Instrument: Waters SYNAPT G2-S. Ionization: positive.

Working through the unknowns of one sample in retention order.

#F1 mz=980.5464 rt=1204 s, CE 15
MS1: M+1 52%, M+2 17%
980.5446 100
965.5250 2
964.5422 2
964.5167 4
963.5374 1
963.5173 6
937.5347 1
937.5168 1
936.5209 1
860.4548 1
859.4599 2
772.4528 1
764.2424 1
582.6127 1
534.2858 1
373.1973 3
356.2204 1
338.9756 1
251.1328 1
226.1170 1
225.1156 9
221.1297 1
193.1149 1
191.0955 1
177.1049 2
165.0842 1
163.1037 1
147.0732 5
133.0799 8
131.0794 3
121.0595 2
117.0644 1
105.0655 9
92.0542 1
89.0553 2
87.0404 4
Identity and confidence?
Neutral losses: NH3 to 963.5173.

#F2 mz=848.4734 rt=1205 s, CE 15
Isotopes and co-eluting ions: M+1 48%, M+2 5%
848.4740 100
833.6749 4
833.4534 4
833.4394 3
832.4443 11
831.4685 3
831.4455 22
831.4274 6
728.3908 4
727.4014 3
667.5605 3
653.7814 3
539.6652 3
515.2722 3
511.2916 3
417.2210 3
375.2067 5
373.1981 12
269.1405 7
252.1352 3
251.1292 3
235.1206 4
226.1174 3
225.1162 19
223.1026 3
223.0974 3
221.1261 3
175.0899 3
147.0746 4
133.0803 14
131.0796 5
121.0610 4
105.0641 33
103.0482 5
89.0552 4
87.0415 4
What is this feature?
Neutral losses: NH3 to 831.4455.

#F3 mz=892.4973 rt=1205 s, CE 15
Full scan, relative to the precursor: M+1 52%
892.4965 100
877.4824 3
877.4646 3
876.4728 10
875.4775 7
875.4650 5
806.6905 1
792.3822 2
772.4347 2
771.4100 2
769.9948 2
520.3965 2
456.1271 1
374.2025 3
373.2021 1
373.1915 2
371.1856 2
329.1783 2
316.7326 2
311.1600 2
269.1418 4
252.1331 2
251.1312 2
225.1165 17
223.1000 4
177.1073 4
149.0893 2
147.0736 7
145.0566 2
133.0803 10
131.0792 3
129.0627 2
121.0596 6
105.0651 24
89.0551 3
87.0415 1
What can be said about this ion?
Neutral losses: NH3 to 875.4650.

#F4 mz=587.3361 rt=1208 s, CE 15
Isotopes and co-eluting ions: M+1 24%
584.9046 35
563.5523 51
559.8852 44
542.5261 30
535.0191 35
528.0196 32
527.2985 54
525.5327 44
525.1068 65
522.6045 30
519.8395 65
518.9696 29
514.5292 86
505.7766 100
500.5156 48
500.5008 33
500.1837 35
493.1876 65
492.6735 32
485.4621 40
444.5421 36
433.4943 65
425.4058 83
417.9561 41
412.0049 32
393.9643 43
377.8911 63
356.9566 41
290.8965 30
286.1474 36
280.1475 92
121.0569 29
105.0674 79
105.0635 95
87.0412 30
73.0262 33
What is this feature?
No annotation.

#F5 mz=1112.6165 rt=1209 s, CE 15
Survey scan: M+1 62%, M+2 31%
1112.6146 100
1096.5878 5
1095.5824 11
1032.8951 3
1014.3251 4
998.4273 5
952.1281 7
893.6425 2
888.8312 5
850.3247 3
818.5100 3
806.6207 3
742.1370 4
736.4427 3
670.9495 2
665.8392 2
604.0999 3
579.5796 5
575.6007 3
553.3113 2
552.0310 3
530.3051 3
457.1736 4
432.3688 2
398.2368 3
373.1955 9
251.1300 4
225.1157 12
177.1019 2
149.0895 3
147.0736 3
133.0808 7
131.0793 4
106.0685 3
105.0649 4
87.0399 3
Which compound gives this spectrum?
Neutral losses: NH3 to 1095.5824.

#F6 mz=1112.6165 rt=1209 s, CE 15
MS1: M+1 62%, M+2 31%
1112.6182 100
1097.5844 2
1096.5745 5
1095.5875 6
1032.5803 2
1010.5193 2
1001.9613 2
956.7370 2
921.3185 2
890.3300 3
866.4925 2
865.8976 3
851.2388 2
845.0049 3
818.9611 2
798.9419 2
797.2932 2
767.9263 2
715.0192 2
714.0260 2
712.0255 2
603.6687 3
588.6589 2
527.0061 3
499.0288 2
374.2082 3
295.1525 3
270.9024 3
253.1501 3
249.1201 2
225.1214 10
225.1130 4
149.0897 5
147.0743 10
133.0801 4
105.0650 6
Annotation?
Neutral losses: NH3 to 1095.5875.

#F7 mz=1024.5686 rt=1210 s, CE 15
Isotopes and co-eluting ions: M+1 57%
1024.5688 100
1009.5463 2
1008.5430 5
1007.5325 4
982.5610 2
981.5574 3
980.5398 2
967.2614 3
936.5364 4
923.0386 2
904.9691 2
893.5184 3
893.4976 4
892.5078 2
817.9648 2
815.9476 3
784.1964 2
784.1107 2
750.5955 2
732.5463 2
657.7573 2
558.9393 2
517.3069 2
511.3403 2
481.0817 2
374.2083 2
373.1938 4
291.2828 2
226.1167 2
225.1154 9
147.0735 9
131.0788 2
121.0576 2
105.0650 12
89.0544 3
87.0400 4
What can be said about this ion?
Neutral losses: NH3 to 1007.5325, C2H2O to 982.5610, HNCO to 981.5574.

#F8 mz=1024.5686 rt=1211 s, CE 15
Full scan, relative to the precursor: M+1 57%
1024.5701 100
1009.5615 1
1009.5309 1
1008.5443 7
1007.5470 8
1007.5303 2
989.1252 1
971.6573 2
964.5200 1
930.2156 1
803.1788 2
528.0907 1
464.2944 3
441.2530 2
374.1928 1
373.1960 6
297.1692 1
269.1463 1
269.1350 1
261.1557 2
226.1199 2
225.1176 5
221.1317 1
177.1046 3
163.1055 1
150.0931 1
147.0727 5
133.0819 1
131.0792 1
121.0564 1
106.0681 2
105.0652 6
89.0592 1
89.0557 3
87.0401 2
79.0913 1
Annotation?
Neutral losses: NH3 to 1007.5470.

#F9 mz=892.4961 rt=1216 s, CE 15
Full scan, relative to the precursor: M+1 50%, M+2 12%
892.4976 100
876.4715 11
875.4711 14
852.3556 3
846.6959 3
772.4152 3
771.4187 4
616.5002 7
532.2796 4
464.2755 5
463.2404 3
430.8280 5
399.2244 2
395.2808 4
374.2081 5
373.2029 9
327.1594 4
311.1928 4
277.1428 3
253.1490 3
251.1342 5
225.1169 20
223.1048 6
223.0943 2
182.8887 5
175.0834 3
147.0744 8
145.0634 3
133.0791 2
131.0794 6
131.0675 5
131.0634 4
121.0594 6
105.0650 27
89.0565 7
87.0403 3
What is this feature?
Neutral losses: NH3 to 875.4711.

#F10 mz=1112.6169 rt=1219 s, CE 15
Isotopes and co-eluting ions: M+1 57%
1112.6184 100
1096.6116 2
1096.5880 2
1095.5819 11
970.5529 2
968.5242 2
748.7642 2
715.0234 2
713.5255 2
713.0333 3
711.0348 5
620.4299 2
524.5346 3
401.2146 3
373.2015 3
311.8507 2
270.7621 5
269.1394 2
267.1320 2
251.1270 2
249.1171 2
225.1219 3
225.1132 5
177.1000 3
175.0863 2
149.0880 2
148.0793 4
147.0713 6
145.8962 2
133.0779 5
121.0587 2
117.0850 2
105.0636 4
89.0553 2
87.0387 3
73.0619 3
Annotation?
Neutral losses: NH3 to 1095.5819.

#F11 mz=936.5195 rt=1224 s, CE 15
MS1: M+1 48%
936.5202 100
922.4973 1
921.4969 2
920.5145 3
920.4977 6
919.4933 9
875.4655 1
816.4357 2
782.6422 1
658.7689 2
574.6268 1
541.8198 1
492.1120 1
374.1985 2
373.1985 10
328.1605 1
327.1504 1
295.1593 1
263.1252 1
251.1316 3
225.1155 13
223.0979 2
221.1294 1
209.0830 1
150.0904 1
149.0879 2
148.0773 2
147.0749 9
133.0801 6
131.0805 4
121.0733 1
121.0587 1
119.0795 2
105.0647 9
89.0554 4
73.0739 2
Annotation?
Neutral losses: NH3 to 919.4933.

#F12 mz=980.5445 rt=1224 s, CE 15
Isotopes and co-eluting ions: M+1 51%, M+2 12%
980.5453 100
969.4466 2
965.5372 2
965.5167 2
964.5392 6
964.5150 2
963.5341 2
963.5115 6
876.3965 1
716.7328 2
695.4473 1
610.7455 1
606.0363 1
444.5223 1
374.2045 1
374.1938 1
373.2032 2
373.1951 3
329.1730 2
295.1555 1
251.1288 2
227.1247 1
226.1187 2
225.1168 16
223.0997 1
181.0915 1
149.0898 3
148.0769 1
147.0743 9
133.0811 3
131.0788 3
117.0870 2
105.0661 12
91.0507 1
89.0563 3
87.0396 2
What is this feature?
Neutral losses: NH3 to 963.5115.

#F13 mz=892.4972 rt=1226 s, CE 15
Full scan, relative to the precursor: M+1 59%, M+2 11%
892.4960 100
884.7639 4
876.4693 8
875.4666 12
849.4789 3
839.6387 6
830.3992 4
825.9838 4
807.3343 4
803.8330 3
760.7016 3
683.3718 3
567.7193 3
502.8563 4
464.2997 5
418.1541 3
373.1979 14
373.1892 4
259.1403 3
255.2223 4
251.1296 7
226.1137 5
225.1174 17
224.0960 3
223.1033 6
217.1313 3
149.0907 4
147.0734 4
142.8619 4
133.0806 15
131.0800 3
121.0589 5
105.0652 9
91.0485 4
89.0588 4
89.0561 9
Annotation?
Neutral losses: NH3 to 875.4666.

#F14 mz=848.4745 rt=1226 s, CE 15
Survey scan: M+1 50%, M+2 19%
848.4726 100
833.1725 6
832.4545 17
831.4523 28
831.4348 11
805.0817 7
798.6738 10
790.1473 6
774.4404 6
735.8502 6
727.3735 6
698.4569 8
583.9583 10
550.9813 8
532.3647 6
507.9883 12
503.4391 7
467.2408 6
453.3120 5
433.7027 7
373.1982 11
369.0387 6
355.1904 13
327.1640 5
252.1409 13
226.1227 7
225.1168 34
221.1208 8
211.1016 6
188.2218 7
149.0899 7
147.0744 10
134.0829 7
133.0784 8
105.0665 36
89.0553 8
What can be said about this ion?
Neutral losses: NH3 to 831.4523.

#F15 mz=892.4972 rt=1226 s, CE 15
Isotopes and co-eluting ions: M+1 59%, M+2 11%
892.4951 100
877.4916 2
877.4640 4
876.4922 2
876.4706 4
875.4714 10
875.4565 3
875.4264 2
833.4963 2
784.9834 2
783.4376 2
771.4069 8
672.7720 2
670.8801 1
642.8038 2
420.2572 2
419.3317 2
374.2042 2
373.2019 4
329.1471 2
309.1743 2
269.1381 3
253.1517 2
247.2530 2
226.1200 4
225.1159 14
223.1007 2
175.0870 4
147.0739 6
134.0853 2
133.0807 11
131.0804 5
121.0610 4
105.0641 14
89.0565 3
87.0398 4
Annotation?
Neutral losses: NH3 to 875.4714.

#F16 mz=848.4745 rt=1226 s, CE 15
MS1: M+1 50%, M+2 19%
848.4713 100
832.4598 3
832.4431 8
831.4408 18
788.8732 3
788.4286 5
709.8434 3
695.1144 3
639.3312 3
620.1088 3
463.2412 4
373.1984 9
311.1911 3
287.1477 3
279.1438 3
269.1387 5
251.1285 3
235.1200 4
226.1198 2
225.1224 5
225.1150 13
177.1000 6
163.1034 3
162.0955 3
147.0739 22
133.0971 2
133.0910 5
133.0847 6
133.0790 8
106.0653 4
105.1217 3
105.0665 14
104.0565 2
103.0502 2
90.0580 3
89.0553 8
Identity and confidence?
Neutral losses: NH3 to 831.4408.
